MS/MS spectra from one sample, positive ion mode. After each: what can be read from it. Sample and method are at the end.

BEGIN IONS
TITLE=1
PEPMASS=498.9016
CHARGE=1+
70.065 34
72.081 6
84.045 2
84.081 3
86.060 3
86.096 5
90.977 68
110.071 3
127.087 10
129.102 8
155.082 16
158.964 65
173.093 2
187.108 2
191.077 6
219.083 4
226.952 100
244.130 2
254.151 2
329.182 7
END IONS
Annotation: Likely salt cluster ion: C7H3O10F6Na6+. (p = 0.96). Eluted at 37 s.

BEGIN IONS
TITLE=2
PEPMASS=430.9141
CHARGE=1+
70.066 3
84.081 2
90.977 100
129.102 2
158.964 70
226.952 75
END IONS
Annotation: Likely salt cluster ion: C6H6O12Na7+. (p = 0.84). Eluted at 37 s.

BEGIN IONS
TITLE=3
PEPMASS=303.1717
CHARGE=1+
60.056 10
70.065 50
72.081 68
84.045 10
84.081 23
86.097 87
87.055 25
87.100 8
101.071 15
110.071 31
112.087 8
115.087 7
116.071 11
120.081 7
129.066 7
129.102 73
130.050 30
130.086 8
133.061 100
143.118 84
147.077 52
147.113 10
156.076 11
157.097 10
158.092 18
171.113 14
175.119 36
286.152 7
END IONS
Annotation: Low-mass fragments fit 171.113 C8H15N2O2+, 157.097 C7H13N2O2+, 147.077 C5H11N2O3+, 143.118 C7H15N2O+, 130.086 C6H12NO2+, 130.050 C5H8NO3+, 129.102 C6H13N2O+, 129.066 C5H9N2O2+, 120.081 C8H10N+, 116.071 C5H10NO2+, 115.087 C5H11N2O+, 101.071 C4H9N2O+, 87.055 C3H7N2O+, 86.097 C5H12N+, 84.081 C5H10N+, 84.045 C4H6NO+, 72.081 C4H10N+, 70.065 C4H8N+. Possible markers: 86.097 (leucine or isoleucine immonium), 84.081 (lysine or pipecolate immonium), 70.065 (proline immonium). Eluted at 39 s.

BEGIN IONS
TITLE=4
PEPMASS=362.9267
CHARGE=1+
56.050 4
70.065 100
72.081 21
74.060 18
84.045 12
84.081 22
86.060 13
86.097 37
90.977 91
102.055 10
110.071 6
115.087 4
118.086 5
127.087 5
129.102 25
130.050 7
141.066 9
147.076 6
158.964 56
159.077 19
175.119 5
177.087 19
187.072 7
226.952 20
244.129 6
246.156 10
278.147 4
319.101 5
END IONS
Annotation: Likely salt cluster ion: C5H5O10Na6+. This scan alone may not settle the call. (p = 0.92). Eluted at 38 s.

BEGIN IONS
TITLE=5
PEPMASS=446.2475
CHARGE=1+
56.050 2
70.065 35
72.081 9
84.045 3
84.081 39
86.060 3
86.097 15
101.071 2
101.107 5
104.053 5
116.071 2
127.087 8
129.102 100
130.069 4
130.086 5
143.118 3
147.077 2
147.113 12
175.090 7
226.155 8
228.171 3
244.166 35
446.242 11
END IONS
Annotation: Formula candidates: C24H36N3O3S+ (100% of fragment height). The first would be C24H35N3O3S as [M+H]+. If C24H36N3O3S+: peaks explained: 244.166 C11H22N3O3+, 226.155 C11H20N3O2+, 175.090 C7H15N2OS+, 147.113 C6H15N2O2+, 130.086 C6H12NO2+, 130.069 C6H12NS+, 129.102 C6H13N2O+, 127.087 C6H11N2O+, 104.053 C4H10NS+, 101.107 C5H13N2+, 86.097 C5H12N+, 84.081 C5H10N+, 72.081 C4H10N+, 70.065 C4H8N+. Eluted at 39 s.

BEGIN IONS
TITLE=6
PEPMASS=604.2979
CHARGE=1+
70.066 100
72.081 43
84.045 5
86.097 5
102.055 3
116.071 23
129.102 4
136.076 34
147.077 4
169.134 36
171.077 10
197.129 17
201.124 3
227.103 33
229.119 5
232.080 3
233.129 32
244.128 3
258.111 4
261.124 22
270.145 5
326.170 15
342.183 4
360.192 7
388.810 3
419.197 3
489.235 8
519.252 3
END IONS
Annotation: Likely beta-casochemotide-1, CC(C)C(NC(=O)C1CCCN1C(=O)C(N)Cc1ccc(O)cc1)C(=O)NC(CCC(=O)O)C(=O)N1CCCC1C(=O)O or a close isomer (C29H41N5O9, [M+H]+). Class: Polypeptides. (p = 0.76). Eluted at 41 s.
Chance of each structure for C29H41N5O9 [M+H]+: beta-casochemotide-1, CC(C)C(NC(=O)C1CCCN1C(=O)C(N)Cc1ccc(O)cc1)C(=O)NC(CCC(=O)O)C(=O)N1CCCC1C(=O)O, p=0.76; other, p=0.24
Peak assignments: 70.066 C4H8N+; 72.081 C4H10N+; 84.045 C4H6NO+; 86.097 C5H12N+; 116.071 C5H10NO2+; 136.076 C8H10NO+; 169.134 C9H17N2O+; 171.077 C7H11N2O3+; 197.129 C10H17N2O2+; 227.103 C10H15N2O4+; 229.119 C10H17N2O4+; 233.129 C13H17N2O2+; 261.124 C14H17N2O3+; 270.145 C12H20N3O4+; 360.192 C19H26N3O4+; 489.235 C24H33N4O7+

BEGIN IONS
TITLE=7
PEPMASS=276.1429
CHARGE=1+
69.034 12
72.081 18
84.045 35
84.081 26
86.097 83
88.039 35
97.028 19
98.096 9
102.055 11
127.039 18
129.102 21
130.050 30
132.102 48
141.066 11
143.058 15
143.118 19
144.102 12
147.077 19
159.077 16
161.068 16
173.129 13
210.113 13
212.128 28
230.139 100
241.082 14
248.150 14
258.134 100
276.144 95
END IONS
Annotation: Best ion formula, uncertain: C12H22NO6+. (p = 0.80). Eluted at 42 s.
Peak assignments: 69.034 C4H5O+; 72.081 C4H10N+; 84.045 C4H6NO+; 84.081 C5H10N+; 86.097 C5H12N+; 88.039 C3H6NO2+; 97.028 C5H5O2+; 98.096 C6H12N+; 102.055 C4H8NO2+; 127.039 C6H7O3+; 130.050 C5H8NO3+; 132.102 C6H14NO2+; 144.102 C7H14NO2+; 210.113 C11H16NO3+ (loss of CH6O3); 212.128 C11H18NO3+ (loss of CH2O2 + H2O); 230.139 C11H20NO4+ (loss of CH2O2); 248.150 C11H22NO5+ (loss of CO); 258.134 C12H20NO5+ (loss of H2O); 276.144 C12H22NO6+ (precursor)

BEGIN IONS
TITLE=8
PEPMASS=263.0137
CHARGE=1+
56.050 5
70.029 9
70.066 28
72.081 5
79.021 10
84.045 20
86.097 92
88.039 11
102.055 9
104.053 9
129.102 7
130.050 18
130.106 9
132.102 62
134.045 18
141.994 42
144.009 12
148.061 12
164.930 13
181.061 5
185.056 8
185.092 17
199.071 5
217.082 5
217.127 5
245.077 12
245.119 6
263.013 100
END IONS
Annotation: [M+Na]+ of C6H12N2O4S2; best candidate, uncertain: Cystine, NC(CSSCC(N)C(=O)O)C(=O)O. This scan alone may not settle the call. (p = 0.66). Eluted at 42 s.
Chance of each structure for C6H12N2O4S2 [M+Na]+: Cystine, NC(CSSCC(N)C(=O)O)C(=O)O, p=0.66; other, p=0.34
Peak assignments: 56.050 C3H6N+; 70.029 C3H4NO+; 70.066 C4H8N+; 72.081 C4H10N+; 79.021 C2H7OS+; 84.045 C4H6NO+; 86.097 C5H12N+; 88.039 C3H6NO2+; 102.055 C4H8NO2+; 104.053 C4H10NS+; 130.050 C5H8NO3+; 134.045 C4H8NO4+; 141.994 C3H5NNaO2S+; 144.009 C3H7NNaO2S+; 148.061 C5H10NO4+; 164.930 C3HO4S2+ (loss of C3H11N2Na); 263.013 C6H12N2NaO4S2+ (precursor)

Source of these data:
MS platform: Q Exactive
Preparation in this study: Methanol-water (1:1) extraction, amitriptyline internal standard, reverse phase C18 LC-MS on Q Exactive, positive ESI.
Time: 12 h
Medium: diluted BHI
Method: C18 reverse phase, positive ESI, Q Exactive
Run type: medium control
Extract: methanol-water (1:1)
Setting: anaerobic
Treatment: IQ
Study: Bacteroides thetaiotaomicron
